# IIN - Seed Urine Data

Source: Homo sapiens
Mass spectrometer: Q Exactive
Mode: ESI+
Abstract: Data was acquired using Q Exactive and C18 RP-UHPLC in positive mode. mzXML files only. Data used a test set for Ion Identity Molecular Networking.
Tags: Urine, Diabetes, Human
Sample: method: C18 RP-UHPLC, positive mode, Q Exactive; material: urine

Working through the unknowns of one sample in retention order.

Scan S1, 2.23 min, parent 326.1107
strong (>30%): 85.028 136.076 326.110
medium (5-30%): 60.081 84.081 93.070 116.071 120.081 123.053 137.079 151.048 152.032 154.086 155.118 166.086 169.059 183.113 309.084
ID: Ion formula probably C15H17N3NaO4+. Confidence 0.56.
Peaks: 60.081: C3H10N+; 84.081: C5H10N+; 85.028: C4H5O2+; 93.070: C7H9+; 116.071: C5H10NO2+; 120.081: C8H10N+; 123.053: C4H8N2NaO+; 136.076: C8H10NO+; 151.048: C5H8N2NaO2+; 152.032: C5H7NNaO3+; 154.086: C8H12NO2+; 166.086: C9H12NO2+; 169.059: C5H10N2NaO3+; 183.113: C9H15N2O2+; 309.084: C15H14N2NaO4+; 326.110: precursor
Ranked candidates for C15H17N3O4 [M+Na]+: indol-3-ylacetylglutamine, NC(=O)CCC(NC(=O)Cc1c[nH]c2ccccc12)C(=O)O 0.35; other 0.65

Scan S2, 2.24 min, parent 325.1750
strong (>30%): 85.028 136.076 325.174
medium (5-30%): 60.081 120.081 144.102 154.086 183.113 238.107 309.084
weak (<5%): 116.071 121.101 123.053 137.079 152.032 155.118 182.081 266.102
ID: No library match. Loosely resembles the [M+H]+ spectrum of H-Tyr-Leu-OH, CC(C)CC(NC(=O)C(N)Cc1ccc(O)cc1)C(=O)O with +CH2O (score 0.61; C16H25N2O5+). Tentative formulas, best first: C16H25N2O5+ (83% of fragment height). Low-mass fragments fit 154.086 C8H12NO2+, 144.102 C7H14NO2+, 136.076 C8H10NO+, 120.081 C8H10N+, 85.028 C4H5O2+, 60.081 C3H10N+. Possible markers: 136.076 (tyrosine immonium), 120.081 (phenylalanine immonium), 85.028 (the acylcarnitine marker).

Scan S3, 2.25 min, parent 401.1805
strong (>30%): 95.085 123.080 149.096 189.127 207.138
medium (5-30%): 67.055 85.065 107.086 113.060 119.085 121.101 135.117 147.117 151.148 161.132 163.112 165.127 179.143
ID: C19H29O9+; most likely C19H28O9 as [M+H]+. No structure assigned. Confidence 0.85.
Peaks: 67.055: C5H7+; 85.065: C5H9O+; 95.085: C7H11+; 107.086: C8H11+; 113.060: C6H9O2+; 119.085: C9H11+; 121.101: C9H13+; 123.080: C8H11O+; 135.117: C10H15+; 147.117: C11H15+; 149.096: C10H13O+; 151.148: C11H19+; 161.132: C12H17+; 163.112: C11H15O+; 165.127: C11H17O+; 179.143: C12H19O+; 189.127: C13H17O+; 207.138: C13H19O2+

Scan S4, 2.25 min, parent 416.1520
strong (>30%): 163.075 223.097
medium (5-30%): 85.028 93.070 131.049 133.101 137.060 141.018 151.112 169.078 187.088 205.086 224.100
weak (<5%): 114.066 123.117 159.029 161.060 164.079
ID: Ion formula probably C16H27NNaO10+. This ion alone may not settle the call. Confidence 0.59.
Peaks: 85.028: C4H5O2+; 93.070: C7H9+; 123.117: C9H15+; 131.049: C9H7O+; 133.101: C10H13+; 137.060: C8H9O2+; 141.018: C6H5O4+; 151.112: C10H15O+; 161.060: C10H9O2+; 163.075: C10H11O2+; 205.086: C12H13O3+; 223.097: C12H15O4+

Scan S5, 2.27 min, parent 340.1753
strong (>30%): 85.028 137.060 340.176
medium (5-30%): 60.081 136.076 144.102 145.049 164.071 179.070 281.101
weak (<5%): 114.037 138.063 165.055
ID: C17H26NO6+; most likely C17H25NO6 as [M+H]+. No structure assigned. Likely class: Fatty Acyls. Confidence 0.86.
Peaks: 60.081: C3H10N+; 85.028: C4H5O2+; 136.076: C8H10NO+; 137.060: C8H9O2+; 144.102: C7H14NO2+; 145.049: C6H9O4+; 164.071: C9H10NO2+; 179.070: C10H11O3+; 281.101: C14H17O6+; 340.176: precursor
Ranked candidates for C17H25NO6 [M+H]+: COc1cc(CCC(=O)OC(CC(=O)[O-])C[N+](C)(C)C)ccc1O (in silico) 0.16; other 0.84

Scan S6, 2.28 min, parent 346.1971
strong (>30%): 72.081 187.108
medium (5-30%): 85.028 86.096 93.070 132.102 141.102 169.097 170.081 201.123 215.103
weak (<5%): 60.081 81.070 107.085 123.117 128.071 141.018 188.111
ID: Tentatively Asp-Val-Leu, CC(C)CC(NC(=O)C(NC(=O)C(N)CC(=O)O)C(C)C)C(=O)O or a related isomer (C15H27N3O6, [M+H]+). Confidence 0.50.
Peaks: 72.081: C4H10N+; 85.028: C4H5O2+; 86.096: C5H12N+; 93.070: C7H9+; 107.085: C8H11+; 123.117: C9H15+; 132.102: C6H14NO2+; 141.102: C7H13N2O+; 169.097: C8H13N2O2+; 170.081: C8H12NO3+; 187.108: C8H15N2O3+; 201.123: C9H17N2O3+; 215.103: C9H15N2O4+

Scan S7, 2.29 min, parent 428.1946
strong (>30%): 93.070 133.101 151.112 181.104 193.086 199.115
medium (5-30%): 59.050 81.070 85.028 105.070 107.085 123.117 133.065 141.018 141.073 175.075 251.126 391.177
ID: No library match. Tentative formulas, best first: C17H34NO9S+ (91% of fragment height). Low-mass fragments fit 151.112 C10H15O+, 141.018 C6H5O4+, 133.101 C10H13+, 123.117 C9H15+, 107.085 C8H11+, 105.070 C8H9+, 93.070 C7H9+, 85.028 C4H5O2+, 81.070 C6H9+, 59.050 C3H7O+.

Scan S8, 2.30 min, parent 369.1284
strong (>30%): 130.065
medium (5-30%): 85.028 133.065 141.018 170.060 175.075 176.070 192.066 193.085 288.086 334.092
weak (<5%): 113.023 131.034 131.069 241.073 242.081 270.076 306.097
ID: C16H21N2O8+; most likely C16H17NO8 as [M+NH4]+. No structure assigned. Confidence 0.83.
Peaks: 85.028: C4H5O2+; 130.065: C9H8N+; 133.065: C9H9O+; 141.018: C6H5O4+; 170.060: C11H8NO+; 175.075: C11H11O2+; 176.070: C10H10NO2+; 192.066: C10H10NO3+; 270.076: C15H12NO4+; 288.086: C15H14NO5+; 306.097: C15H16NO6+; 334.092: C16H16NO7+
Ranked candidates for C16H17NO8 [M+NH4]+: O=C(O)Cc1cn(C2OC(C(=O)O)C(O)C(O)C2O)c2ccccc12 (in silico) 0.11; other 0.89

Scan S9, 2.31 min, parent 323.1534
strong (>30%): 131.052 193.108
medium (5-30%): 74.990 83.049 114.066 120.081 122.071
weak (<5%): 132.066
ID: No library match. Tentative formulas, best first: C15H23N4O2S+ (96% of fragment height). The first would be C15H22N4O2S as [M+H]+. Assuming C15H23N4O2S+: fragment formulas: 193.108 C9H13N4O+, 131.052 C6H11OS+, 122.071 C6H8N3+, 120.081 C8H10N+, 114.066 C4H8N3O+, 83.049 C5H7O+, 74.990 C2H3OS+.

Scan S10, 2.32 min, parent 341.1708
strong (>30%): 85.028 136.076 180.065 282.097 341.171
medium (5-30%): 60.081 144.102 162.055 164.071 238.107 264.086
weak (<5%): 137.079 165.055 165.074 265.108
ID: Ion formula probably C16H25N2O6+. Confidence 0.66.
Peaks: 60.081: C3H10N+; 85.028: C4H5O2+; 136.076: C8H10NO+; 144.102: C7H14NO2+; 162.055: C9H8NO2+; 164.071: C9H10NO2+; 180.065: C9H10NO3+; 238.107: C12H16NO4+; 264.086: C13H14NO5+; 265.108: C14H17O5+; 282.097: C13H16NO6+; 341.171: precursor

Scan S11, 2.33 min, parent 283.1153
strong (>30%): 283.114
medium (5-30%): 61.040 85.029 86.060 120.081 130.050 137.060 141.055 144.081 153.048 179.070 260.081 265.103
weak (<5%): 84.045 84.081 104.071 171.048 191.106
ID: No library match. Formula: undetermined. Low-mass fragments fit 144.081 C10H10N+, 141.055 C7H9O3+, 130.050 C5H8NO3+, 120.081 C8H10N+, 104.071 C4H10NO2+, 86.060 C4H8NO+, 85.029 C4H5O2+, 84.081 C5H10N+, 84.045 C4H6NO+. Possible markers: 120.081 (phenylalanine immonium), 84.081 (lysine or pipecolate immonium), 84.045 (glutamate or glutamine fragment).

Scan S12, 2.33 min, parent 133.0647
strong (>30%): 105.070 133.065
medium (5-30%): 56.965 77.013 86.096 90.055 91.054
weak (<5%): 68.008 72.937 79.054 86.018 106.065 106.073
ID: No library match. Formula: undetermined. Neutral losses: CO to 105.070, C2H2O to 91.054. Low-mass fragments fit 105.070 C8H9+, 91.054 C7H7+, 86.096 C5H12N+, 79.054 C6H7+. Possible markers: 91.054 (benzyl or tropylium), 86.096 (leucine or isoleucine immonium).

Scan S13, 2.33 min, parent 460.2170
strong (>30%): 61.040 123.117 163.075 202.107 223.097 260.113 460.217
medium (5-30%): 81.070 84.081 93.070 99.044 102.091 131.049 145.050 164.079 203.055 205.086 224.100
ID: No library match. Formula: undetermined. Low-mass fragments fit 145.050 C6H9O4+, 123.117 C9H15+, 102.091 C5H12NO+, 99.044 C5H7O2+, 93.070 C7H9+, 84.081 C5H10N+, 81.070 C6H9+.

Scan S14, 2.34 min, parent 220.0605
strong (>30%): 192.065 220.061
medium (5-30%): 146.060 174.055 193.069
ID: Tentatively 4-hydroxy-8-methoxyquinoline-2-carboxylic acid, COc1cccc2c(O)cc(C(=O)O)nc12 (C11H9NO4, [M+H]+). Likely class: Quinolines and derivatives. Confidence 0.56.
Peaks: 146.060: C9H8NO+; 174.055: C10H8NO2+; 192.065: C10H10NO3+; 220.061: precursor
Ranked candidates for C11H9NO4 [M+H]+: 4-hydroxy-8-methoxyquinoline-2-carboxylic acid, COc1cccc2c(O)cc(C(=O)O)nc12 0.56; other 0.44

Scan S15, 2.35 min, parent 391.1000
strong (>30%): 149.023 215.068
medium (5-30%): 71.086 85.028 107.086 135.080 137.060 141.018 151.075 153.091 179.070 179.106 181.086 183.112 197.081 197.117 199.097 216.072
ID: C17H20NaO9+; most likely C17H20O9 as [M+Na]+. No structure assigned. Confidence 0.73.
Peaks: 71.086: C5H11+; 85.028: C4H5O2+; 107.086: C8H11+; 135.080: C9H11O+; 137.060: C8H9O2+; 141.018: C6H5O4+; 149.023: C8H5O3+; 151.075: C9H11O2+; 153.091: C9H13O2+; 179.070: C10H11O3+; 179.106: C11H15O2+; 181.086: C10H13O3+; 197.081: C10H13O4+; 197.117: C11H17O3+; 199.097: C10H15O4+; 215.068: C11H12NaO3+

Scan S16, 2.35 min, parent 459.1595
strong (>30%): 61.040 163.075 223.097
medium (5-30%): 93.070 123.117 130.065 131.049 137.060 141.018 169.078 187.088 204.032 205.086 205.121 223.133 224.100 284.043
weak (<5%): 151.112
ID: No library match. Formula: undetermined. Low-mass fragments fit 141.018 C6H5O4+, 130.065 C9H8N+, 123.117 C9H15+, 93.070 C7H9+. Possible markers: 130.065 (indole methylene).

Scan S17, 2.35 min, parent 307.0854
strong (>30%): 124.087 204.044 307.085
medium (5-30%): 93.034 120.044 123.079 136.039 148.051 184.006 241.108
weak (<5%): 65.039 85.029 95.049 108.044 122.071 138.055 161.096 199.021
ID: Likely Cc1cc(C)nc(NS(=O)(=O)c2ccc(NC=O)cc2)n1 (C13H14N4O3S, [M+H]+). Likely class: Benzene and substituted derivatives. Confidence 0.72.
Peaks: 65.039: C5H5+; 85.029: C4H5O2+; 93.034: C6H5O+; 95.049: C6H7O+; 108.044: C6H6NO+; 120.044: C7H6NO+; 122.071: C6H8N3+; 123.079: C6H9N3+•; 124.087: C6H10N3+; 136.039: C7H6NO2+; 138.055: C7H8NO2+; 148.051: C7H6N3O+; 161.096: C11H13O+; 184.006: C7H6NO3S+; 204.044: C6H10N3O3S+; 241.108: C13H13N4O+; 307.085: precursor
Ranked candidates for C13H14N4O3S [M+H]+: Cc1cc(C)nc(NS(=O)(=O)c2ccc(NC=O)cc2)n1 0.72; other 0.28

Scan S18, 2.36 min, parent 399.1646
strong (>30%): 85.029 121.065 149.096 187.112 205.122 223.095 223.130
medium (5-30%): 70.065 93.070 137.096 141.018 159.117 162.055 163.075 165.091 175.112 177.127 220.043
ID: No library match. Formula: undetermined. Low-mass fragments fit 159.117 C12H15+, 149.096 C10H13O+, 137.096 C9H13O+, 121.065 C8H9O+, 93.070 C7H9+, 85.029 C4H5O2+, 70.065 C4H8N+. Possible markers: 70.065 (proline immonium).

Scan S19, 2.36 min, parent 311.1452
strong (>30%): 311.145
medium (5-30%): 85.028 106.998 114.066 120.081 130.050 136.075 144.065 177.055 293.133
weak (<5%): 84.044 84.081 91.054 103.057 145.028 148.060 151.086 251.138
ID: Tentatively NC(=O)CCC(NCC(O)C(O)C(O)C(O)CO)C(=O)O (C11H22N2O8, [M+H]+). Confidence 0.52.
Peaks: 84.044: C4H6NO+; 84.081: C5H10N+; 85.028: C4H5O2+; 91.054: C7H7+; 106.998: C2H3O5+; 120.081: C8H10N+; 130.050: C5H8NO3+; 136.075: C8H10NO+; 144.065: C6H10NO3+; 145.028: C9H5O2+; 148.060: C5H10NO4+; 151.086: C8H11N2O+; 177.055: C10H9O3+; 311.145: precursor
Ranked candidates for C11H22N2O8 [M+H]+: NC(=O)CCC(NCC(O)C(O)C(O)C(O)CO)C(=O)O 0.52; other 0.48

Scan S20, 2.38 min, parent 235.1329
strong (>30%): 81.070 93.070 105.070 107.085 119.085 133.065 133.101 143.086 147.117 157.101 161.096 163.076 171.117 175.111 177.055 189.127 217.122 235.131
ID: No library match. Formula: undetermined. Neutral losses: H2O to 217.122, CH2O2 to 189.127, C2H4O2 to 175.111, CH2O2 + H2O to 171.117. Low-mass fragments fit 171.117 C13H15+, 157.101 C12H13+, 147.117 C11H15+, 143.086 C11H11+, 133.101 C10H13+, 119.085 C9H11+, 107.085 C8H11+, 105.070 C8H9+, 93.070 C7H9+, 81.070 C6H9+.

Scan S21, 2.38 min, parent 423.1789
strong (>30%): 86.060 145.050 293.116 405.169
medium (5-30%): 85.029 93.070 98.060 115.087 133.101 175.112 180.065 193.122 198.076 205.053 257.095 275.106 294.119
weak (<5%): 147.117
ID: Tentatively CC(C)(CO)C(O)C(=O)NCCC(=O)NCCSC(=O)CC(O)CCC(=O)O (C17H30N2O8S, [M+H]+). Confidence 0.66.
Peaks: 85.029: C4H5O2+; 86.060: C4H8NO+; 93.070: C7H9+; 98.060: C5H8NO+; 115.087: C5H11N2O+; 133.101: C10H13+; 145.050: C6H9O4+; 147.117: C11H15+; 175.112: C12H15O+; 180.065: C9H10NO3+; 193.122: C12H17O2+; 198.076: C9H12NO4+; 205.053: C8H13O4S+; 257.095: C11H17N2O3S+; 275.106: C11H19N2O4S+; 293.116: C11H21N2O5S+; 405.169: C17H29N2O7S+
Ranked candidates for C17H30N2O8S [M+H]+: CC(C)(CO)C(O)C(=O)NCCC(=O)NCCSC(=O)CC(O)CCC(=O)O 0.66; other 0.34

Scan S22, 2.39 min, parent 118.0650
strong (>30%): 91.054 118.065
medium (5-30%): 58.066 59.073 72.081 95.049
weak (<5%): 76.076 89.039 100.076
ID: Ion formula C8H8N+; adduct and structure open. A better scan would help confirm this.

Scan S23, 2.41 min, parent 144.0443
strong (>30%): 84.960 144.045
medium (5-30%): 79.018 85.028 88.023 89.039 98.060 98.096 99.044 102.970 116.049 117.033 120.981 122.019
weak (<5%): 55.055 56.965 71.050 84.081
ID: Ion formula probably C9H6NO+.

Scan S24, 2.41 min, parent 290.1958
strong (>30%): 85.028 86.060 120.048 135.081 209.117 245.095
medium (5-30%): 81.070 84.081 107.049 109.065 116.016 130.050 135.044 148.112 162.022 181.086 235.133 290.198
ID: Ion formula probably C14H28NO5+. A better scan would help confirm this. Confidence 0.76.
Peaks: 81.070: C6H9+; 84.081: C5H10N+; 85.028: C4H5O2+; 86.060: C4H8NO+; 107.049: C7H7O+; 109.065: C7H9O+; 130.050: C5H8NO3+; 135.044: C8H7O2+; 135.081: C9H11O+; 148.112: C10H14N+; 209.117: C12H17O3+; 290.198: precursor

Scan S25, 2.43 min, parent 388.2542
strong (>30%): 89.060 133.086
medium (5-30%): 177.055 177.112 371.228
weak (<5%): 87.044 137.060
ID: Likely Octaethylene glycol, OCCOCCOCCOCCOCCOCCOCCOCCO (C16H34O9, [M+NH4]+). Likely class: Organooxygen compounds. Confidence 0.89.
Peaks: 89.060: C4H9O2+; 133.086: C6H13O3+; 177.055: C10H9O3+; 177.112: C8H17O4+; 371.228: C16H35O9+
Ranked candidates for C16H34O9 [M+NH4]+: Octaethylene glycol, OCCOCCOCCOCCOCCOCCOCCOCCO 0.89; other 0.11
